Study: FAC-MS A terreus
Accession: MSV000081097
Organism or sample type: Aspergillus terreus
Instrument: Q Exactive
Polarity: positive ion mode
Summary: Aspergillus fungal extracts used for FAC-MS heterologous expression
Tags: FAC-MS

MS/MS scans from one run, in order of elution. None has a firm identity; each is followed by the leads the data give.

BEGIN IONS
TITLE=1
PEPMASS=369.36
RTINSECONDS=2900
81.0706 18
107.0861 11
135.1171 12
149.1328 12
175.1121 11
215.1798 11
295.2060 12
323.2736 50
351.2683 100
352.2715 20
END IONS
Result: By mass alone: 149.1328 C11H17+, 135.1171 C10H15+, 107.0861 C8H11+. No formula scored well. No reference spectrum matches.

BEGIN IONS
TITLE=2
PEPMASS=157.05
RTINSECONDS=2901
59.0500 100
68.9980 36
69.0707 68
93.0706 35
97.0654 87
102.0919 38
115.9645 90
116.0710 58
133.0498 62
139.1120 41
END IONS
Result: By mass alone: 97.0654 C6H9O+. No formula scored well. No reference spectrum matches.

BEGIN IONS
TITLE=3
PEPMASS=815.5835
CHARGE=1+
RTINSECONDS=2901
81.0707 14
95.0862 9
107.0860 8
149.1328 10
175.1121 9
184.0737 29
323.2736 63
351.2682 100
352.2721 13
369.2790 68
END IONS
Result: By mass alone: 149.1328 C11H17+, 107.0860 C8H11+, 95.0862 C7H11+. No formula scored well. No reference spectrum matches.

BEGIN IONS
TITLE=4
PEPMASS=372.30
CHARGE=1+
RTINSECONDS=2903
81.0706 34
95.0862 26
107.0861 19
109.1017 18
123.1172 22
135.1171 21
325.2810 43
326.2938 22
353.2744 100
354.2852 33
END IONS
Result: Best ion formula, uncertain: C25H39O2+. What was isolated is the M+1 isotope of that ion.

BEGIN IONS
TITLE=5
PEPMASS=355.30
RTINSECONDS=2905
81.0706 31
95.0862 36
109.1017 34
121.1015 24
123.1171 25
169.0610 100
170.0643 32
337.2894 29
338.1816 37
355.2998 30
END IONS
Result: By mass alone: 123.1171 C9H15+, 121.1015 C9H13+, 109.1017 C8H13+, 95.0862 C7H11+. No formula scored well. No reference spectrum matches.

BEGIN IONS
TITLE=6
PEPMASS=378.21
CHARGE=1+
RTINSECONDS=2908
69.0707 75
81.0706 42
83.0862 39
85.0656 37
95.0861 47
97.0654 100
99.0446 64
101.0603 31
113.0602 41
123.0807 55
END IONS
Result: By mass alone: 123.0807 C8H11O+, 113.0602 C6H9O2+, 101.0603 C5H9O2+, 99.0446 C5H7O2+, 97.0654 C6H9O+, 95.0861 C7H11+. No formula scored well. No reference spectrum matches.

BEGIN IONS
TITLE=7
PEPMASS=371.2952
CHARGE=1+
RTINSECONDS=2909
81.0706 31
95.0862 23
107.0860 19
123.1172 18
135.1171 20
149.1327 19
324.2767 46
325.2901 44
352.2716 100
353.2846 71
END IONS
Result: By mass alone: 149.1327 C11H17+, 135.1171 C10H15+, 123.1172 C9H15+, 107.0860 C8H11+, 95.0862 C7H11+. No formula scored well. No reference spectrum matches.

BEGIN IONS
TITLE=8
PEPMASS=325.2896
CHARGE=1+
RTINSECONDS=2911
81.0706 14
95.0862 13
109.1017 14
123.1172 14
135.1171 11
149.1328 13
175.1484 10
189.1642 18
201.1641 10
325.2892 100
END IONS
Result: By mass alone: 149.1328 C11H17+, 135.1171 C10H15+, 123.1172 C9H15+, 109.1017 C8H13+, 95.0862 C7H11+. No formula scored well. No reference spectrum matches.

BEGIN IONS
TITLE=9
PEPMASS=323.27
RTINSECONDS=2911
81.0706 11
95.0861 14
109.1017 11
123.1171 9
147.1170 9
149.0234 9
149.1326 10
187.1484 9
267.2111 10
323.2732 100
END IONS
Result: By mass alone: 149.1326 C11H17+, 147.1170 C11H15+, 123.1171 C9H15+, 109.1017 C8H13+, 95.0861 C7H11+. No formula scored well. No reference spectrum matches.

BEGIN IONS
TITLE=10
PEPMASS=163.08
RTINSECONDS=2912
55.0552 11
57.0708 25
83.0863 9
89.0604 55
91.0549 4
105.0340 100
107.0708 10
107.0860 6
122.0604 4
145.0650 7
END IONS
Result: By mass alone: 89.0604 C4H9O2+. No formula scored well. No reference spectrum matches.

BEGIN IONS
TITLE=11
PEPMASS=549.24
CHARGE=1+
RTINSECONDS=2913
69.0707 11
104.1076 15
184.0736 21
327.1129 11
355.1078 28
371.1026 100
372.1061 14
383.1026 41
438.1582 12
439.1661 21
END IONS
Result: By mass alone: 104.1076 C5H14NO+. No formula scored well. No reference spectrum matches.

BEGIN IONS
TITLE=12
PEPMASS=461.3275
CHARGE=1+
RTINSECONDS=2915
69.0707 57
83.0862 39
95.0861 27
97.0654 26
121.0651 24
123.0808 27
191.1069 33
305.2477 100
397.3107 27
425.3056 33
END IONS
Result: By mass alone: 123.0808 C8H11O+, 121.0651 C8H9O+, 97.0654 C6H9O+, 95.0861 C7H11+. No formula scored well. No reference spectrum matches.

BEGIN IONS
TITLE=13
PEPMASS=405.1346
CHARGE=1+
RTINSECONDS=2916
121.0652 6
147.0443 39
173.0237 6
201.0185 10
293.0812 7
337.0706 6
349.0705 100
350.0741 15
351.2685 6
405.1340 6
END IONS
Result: By mass alone: 121.0652 C8H9O+. No formula scored well. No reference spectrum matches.

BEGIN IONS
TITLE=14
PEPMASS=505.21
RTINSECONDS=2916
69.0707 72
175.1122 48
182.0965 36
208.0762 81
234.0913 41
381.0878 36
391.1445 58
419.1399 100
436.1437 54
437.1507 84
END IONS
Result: No formula scored well. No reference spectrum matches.

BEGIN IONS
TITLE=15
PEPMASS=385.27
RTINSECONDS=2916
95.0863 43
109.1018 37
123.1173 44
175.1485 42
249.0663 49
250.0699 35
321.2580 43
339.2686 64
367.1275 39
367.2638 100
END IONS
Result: By mass alone: 123.1173 C9H15+, 109.1018 C8H13+. No formula scored well. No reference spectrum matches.

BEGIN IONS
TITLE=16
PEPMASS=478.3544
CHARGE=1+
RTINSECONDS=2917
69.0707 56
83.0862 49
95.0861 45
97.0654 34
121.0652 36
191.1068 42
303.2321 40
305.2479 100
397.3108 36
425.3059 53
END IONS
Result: By mass alone: 121.0652 C8H9O+, 97.0654 C6H9O+, 95.0861 C7H11+. No formula scored well. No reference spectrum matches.

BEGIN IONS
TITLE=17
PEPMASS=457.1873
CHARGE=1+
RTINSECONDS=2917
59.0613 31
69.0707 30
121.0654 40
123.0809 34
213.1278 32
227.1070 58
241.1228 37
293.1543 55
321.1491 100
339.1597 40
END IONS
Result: By mass alone: 123.0809 C8H11O+, 121.0654 C8H9O+. No formula scored well. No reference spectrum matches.

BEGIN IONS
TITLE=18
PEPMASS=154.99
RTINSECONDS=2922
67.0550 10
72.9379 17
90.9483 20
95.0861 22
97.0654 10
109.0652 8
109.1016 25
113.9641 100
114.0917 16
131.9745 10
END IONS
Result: No formula scored well. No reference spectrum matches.

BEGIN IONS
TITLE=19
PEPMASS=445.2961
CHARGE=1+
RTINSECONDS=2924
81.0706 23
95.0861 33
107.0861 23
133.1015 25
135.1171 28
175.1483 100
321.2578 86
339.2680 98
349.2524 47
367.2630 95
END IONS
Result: By mass alone: 135.1171 C10H15+, 133.1015 C10H13+, 107.0861 C8H11+, 95.0861 C7H11+. No formula scored well. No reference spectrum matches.

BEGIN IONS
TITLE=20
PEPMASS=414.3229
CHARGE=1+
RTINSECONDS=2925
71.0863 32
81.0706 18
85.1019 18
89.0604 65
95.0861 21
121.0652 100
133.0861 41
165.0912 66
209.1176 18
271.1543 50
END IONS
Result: By mass alone: 133.0861 C6H13O3+, 121.0652 C8H9O+, 95.0861 C7H11+, 89.0604 C4H9O2+. No formula scored well. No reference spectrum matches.

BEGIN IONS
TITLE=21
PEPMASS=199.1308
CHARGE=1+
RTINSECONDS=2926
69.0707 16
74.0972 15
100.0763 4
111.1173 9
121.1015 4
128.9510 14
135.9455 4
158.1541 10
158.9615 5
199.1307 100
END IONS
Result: No formula scored well. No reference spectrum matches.

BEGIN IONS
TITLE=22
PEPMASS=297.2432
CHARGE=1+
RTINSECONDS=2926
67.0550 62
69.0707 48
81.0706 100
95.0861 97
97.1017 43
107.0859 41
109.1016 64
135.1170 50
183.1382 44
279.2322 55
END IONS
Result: By mass alone: 135.1170 C10H15+, 109.1016 C8H13+, 107.0859 C8H11+, 97.1017 C7H13+, 95.0861 C7H11+. No formula scored well. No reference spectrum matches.

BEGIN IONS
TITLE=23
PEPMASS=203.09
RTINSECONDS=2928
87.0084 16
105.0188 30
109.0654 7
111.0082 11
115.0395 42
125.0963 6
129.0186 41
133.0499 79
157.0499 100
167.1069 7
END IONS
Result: By mass alone: 157.0499 C7H9O4+, 133.0499 C5H9O4+, 129.0186 C5H5O4+, 125.0963 C8H13O+, 115.0395 C5H7O3+, 109.0654 C7H9O+. No formula scored well. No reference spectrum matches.

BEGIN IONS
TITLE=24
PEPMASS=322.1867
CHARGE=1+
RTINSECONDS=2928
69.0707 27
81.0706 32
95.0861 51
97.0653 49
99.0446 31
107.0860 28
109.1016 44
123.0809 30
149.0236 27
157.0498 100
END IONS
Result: By mass alone: 109.1016 C8H13+, 107.0860 C8H11+, 99.0446 C5H7O2+, 97.0653 C6H9O+, 95.0861 C7H11+. No formula scored well. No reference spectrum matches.

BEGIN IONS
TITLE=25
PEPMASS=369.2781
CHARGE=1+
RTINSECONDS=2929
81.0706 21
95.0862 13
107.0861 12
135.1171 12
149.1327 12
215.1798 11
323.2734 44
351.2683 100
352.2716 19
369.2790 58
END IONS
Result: By mass alone: 149.1327 C11H17+, 135.1171 C10H15+, 107.0861 C8H11+, 95.0862 C7H11+. No formula scored well. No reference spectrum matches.

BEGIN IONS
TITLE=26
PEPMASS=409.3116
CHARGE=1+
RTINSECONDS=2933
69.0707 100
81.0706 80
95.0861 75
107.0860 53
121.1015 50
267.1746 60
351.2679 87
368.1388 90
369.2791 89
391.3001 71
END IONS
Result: By mass alone: 121.1015 C9H13+, 107.0860 C8H11+, 95.0861 C7H11+. No formula scored well. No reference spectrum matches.

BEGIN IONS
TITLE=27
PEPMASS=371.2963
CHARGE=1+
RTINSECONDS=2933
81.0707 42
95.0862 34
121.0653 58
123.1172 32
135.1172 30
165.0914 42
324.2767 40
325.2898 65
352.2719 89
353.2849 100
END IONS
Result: By mass alone: 165.0914 C10H13O2+, 135.1172 C10H15+, 123.1172 C9H15+, 121.0653 C8H9O+, 95.0862 C7H11+. No formula scored well. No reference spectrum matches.

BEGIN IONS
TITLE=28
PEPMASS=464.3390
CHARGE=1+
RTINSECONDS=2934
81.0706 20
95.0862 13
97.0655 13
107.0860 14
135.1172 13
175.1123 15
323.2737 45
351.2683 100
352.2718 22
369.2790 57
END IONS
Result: By mass alone: 135.1172 C10H15+, 107.0860 C8H11+, 97.0655 C6H9O+, 95.0862 C7H11+. No formula scored well. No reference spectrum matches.

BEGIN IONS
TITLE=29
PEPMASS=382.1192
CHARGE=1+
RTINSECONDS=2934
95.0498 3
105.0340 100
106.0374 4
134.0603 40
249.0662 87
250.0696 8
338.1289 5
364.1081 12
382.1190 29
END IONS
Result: No formula scored well. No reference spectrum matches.

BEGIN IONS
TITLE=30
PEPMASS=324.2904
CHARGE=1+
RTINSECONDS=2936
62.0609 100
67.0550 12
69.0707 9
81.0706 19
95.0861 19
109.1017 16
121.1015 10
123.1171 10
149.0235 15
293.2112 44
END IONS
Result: By mass alone: 123.1171 C9H15+, 121.1015 C9H13+, 109.1017 C8H13+, 95.0861 C7H11+. No formula scored well. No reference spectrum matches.

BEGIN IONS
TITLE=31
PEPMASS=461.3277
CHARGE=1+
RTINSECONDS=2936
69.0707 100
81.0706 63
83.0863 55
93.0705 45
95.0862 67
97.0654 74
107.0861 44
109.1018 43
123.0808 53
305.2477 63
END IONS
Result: By mass alone: 123.0808 C8H11O+, 109.1018 C8H13+, 107.0861 C8H11+, 97.0654 C6H9O+, 95.0862 C7H11+, 93.0705 C7H9+. No formula scored well. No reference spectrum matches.

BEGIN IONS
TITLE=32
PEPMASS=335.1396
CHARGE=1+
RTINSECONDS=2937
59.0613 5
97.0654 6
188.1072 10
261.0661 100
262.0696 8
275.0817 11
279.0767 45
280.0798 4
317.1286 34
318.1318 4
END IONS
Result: By mass alone: 97.0654 C6H9O+. No formula scored well. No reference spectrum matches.

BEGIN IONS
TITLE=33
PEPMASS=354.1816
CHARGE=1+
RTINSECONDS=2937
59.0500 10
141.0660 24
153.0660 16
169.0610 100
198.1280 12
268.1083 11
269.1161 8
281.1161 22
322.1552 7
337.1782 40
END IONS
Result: By mass alone: 169.0610 C7H9N2O3+, 153.0660 C7H9N2O2+, 141.0660 C6H9N2O2+. No formula scored well. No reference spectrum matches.

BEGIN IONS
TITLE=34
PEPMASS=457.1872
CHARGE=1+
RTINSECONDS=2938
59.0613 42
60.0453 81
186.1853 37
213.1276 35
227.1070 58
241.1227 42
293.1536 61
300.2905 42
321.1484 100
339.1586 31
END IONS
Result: No formula scored well. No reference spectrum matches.
